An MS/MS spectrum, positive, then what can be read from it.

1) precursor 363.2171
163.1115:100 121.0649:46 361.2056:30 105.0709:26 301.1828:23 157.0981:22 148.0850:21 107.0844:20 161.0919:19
Tentative composition C21H31O5+.

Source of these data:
Instrument: ion trap
